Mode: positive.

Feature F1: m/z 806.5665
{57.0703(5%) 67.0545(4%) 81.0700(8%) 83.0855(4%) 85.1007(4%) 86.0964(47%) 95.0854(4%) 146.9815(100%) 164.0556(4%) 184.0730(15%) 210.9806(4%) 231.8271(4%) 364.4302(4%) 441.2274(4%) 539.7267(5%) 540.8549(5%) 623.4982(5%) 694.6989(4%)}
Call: Ion formula probably C44H82NNaO8P+. Class: Glycerophospholipids. Estimated probability 0.60. RT = 428 s.
Fragment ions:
- 57.0703 C4H9+
- 67.0545 C5H7+
- 81.0700 C6H9+
- 85.1007 C6H13+
- 86.0964 C5H12N+
- 146.9815 C2H5NaO4P+

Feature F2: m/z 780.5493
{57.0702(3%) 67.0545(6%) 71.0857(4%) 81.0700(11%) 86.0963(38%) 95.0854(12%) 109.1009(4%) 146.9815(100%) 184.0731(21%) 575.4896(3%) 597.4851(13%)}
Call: Ion formula probably C42H80NNaO8P+. Class: Glycerophospholipids. Estimated probability 0.88. RT = 442 s.
Fragment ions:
- 67.0545 C5H7+
- 81.0700 C6H9+
- 86.0963 C5H12N+
- 95.0854 C7H11+
- 146.9815 C2H5NaO4P+

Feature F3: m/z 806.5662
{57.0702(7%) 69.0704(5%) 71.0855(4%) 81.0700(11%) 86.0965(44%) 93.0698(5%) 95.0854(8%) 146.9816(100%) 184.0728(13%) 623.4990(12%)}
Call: Likely formula C44H82NO8P ([M+Na]+, ion C44H82NNaO8P+). Class: Glycerophospholipids. Estimated probability 0.81. RT = 458 s.
Fragment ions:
- 57.0702 C4H9+
- 69.0704 C5H9+
- 71.0855 C5H11+
- 81.0700 C6H9+
- 86.0965 C5H12N+
- 93.0698 C7H9+
- 95.0854 C7H11+
- 146.9816 C2H5NaO4P+

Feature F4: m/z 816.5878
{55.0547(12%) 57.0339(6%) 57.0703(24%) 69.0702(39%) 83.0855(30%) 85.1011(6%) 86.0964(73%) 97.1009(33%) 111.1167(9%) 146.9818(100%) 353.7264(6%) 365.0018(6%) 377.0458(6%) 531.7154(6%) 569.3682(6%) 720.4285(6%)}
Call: No confident formula. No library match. RT = 462 s

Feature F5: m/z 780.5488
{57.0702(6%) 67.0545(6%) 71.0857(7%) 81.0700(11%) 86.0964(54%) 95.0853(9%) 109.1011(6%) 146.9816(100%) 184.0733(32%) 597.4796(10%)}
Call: Likely formula C42H80NO8P ([M+Na]+, ion C42H80NNaO8P+). Class: Glycerophospholipids. Estimated probability 0.87. RT = 473 s.
Fragment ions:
- 57.0702 C4H9+
- 67.0545 C5H7+
- 71.0857 C5H11+
- 81.0700 C6H9+
- 86.0964 C5H12N+
- 95.0853 C7H11+
- 109.1011 C8H13+
- 146.9816 C2H5NaO4P+

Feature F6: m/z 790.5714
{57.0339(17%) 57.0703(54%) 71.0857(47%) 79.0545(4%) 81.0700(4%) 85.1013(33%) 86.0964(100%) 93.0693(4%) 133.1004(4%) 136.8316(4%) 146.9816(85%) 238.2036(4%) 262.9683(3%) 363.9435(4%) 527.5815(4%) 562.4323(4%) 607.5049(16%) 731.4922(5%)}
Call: A weak lead: PC O-36:4, C44H82NO7P, [M+Na]+. Estimated probability 0.53. RT = 480 s.
Fragment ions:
- 57.0339 C3H5O+
- 57.0703 C4H9+
- 71.0857 C5H11+
- 81.0700 C6H9+
- 85.1013 C6H13+
- 86.0964 C5H12N+
- 133.1004 C10H13+
- 146.9816 C2H5NaO4P+

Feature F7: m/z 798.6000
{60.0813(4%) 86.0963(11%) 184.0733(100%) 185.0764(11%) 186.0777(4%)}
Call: Ion formula probably C45H85NO8P+. Class: Glycerophospholipids. Estimated probability 0.89. RT = 485 s.
Fragment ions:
- 86.0963 C5H12N+
- 184.0733 C5H15NO4P+

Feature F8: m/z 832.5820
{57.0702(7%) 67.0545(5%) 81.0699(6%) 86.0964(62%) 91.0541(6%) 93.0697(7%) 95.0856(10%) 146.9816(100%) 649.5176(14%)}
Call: Likely formula C46H84NO8P ([M+Na]+, ion C46H84NNaO8P+). Class: Glycerophospholipids. Estimated probability 0.84. RT = 494 s.
Fragment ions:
- 57.0702 C4H9+
- 67.0545 C5H7+
- 81.0699 C6H9+
- 86.0964 C5H12N+
- 91.0541 C7H7+
- 93.0697 C7H9+
- 95.0856 C7H11+
- 146.9816 C2H5NaO4P+

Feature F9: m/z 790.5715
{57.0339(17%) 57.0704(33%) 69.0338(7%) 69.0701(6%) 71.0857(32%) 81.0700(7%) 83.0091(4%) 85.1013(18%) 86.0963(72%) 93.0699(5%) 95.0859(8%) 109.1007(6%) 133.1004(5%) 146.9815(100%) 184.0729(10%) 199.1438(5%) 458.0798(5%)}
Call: A weak lead: PC O-36:4, C44H82NO7P, [M+Na]+. Estimated probability 0.53. RT = 510 s.
Fragment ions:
- 57.0339 C3H5O+
- 57.0704 C4H9+
- 69.0338 C4H5O+
- 69.0701 C5H9+
- 71.0857 C5H11+
- 81.0700 C6H9+
- 85.1013 C6H13+
- 86.0963 C5H12N+
- 93.0699 C7H9+
- 95.0859 C7H11+
- 109.1007 C8H13+
- 133.1004 C10H13+
- 146.9815 C2H5NaO4P+

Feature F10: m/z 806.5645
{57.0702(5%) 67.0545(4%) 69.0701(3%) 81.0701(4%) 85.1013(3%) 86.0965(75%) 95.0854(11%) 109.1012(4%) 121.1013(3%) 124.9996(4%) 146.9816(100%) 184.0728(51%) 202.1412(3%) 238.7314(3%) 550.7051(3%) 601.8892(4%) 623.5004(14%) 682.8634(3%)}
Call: Ion formula probably C44H82NNaO8P+. Class: Glycerophospholipids. Estimated probability 0.60. RT = 519 s.
Fragment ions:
- 57.0702 C4H9+
- 67.0545 C5H7+
- 81.0701 C6H9+
- 86.0965 C5H12N+
- 95.0854 C7H11+
- 146.9816 C2H5NaO4P+

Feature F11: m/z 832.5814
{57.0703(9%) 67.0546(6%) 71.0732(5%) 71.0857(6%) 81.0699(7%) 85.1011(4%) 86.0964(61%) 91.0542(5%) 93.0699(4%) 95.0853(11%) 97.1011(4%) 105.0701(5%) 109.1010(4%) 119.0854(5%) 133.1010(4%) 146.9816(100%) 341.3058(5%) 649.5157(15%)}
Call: Likely formula C46H84NO8P ([M+Na]+, ion C46H84NNaO8P+). Class: Glycerophospholipids. Estimated probability 0.85. RT = 524 s.
Fragment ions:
- 57.0703 C4H9+
- 67.0546 C5H7+
- 71.0857 C5H11+
- 81.0699 C6H9+
- 85.1011 C6H13+
- 86.0964 C5H12N+
- 91.0542 C7H7+
- 95.0853 C7H11+
- 105.0701 C8H9+
- 119.0854 C9H11+
- 146.9816 C2H5NaO4P+
- 341.3058 C21H41O3+

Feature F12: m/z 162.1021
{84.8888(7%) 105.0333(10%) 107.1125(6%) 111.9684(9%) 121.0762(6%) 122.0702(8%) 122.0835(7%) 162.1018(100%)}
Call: Ion formula probably C9H12N3+. The call may need more than this one scan. RT = 541 s

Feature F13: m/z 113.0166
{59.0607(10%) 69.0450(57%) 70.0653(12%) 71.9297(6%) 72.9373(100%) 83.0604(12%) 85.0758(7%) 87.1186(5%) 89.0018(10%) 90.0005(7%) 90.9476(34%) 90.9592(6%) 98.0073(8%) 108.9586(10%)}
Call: No confident formula. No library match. RT = 547 s

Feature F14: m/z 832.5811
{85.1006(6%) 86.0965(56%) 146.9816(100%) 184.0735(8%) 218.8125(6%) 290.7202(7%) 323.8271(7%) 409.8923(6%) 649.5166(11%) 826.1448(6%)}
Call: No confident formula. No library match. RT = 554 s

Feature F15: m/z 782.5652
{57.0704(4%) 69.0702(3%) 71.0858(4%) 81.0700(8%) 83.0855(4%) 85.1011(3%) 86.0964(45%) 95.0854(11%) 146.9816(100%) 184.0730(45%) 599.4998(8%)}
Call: Likely formula C42H82NO8P ([M+Na]+, ion C42H82NNaO8P+). Class: Glycerophospholipids. Estimated probability 0.74. RT = 564 s.
Fragment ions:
- 57.0704 C4H9+
- 81.0700 C6H9+
- 86.0964 C5H12N+
- 95.0854 C7H11+
- 146.9816 C2H5NaO4P+
- 599.4998 C37H68NaO4+

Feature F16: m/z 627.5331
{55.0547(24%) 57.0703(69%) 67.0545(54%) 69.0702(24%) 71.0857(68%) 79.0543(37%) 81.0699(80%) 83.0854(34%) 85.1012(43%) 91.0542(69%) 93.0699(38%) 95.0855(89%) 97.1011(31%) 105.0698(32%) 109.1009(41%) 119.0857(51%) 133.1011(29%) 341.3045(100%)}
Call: Ion formula probably C41H71O4+. Estimated probability 0.51. RT = 705 s.
Fragment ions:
- 55.0547 C4H7+
- 57.0703 C4H9+
- 67.0545 C5H7+
- 69.0702 C5H9+
- 71.0857 C5H11+
- 79.0543 C6H7+
- 81.0699 C6H9+
- 83.0854 C6H11+
- 85.1012 C6H13+
- 91.0542 C7H7+
- 93.0699 C7H9+
- 95.0855 C7H11+
- 97.1011 C7H13+
- 105.0698 C8H9+
- 109.1009 C8H13+
- 119.0857 C9H11+
- 133.1011 C10H13+
- 341.3045 C21H41O3+

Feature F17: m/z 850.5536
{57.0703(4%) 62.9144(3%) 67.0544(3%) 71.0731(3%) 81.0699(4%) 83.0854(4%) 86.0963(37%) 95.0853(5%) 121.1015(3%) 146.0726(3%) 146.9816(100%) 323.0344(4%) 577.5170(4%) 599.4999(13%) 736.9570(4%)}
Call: No confident formula. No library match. RT = 709 s

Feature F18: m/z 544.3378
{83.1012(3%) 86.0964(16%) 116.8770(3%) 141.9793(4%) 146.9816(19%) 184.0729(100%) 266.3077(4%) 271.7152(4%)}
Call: A weak lead: LPC 20:4, C28H50NO7P, [M+H]+. Estimated probability 0.57. RT = 710 s.
Fragment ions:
- 86.0964 C5H12N+
- 184.0729 C5H15NO4P+

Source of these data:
Acquired on: Q Exactive
Method: C18 positive mode Q Exactive
Run type: blank
Study: ONR Primary - Human-Plasma
Tags: GNPS, metabolomics, sleep, humans
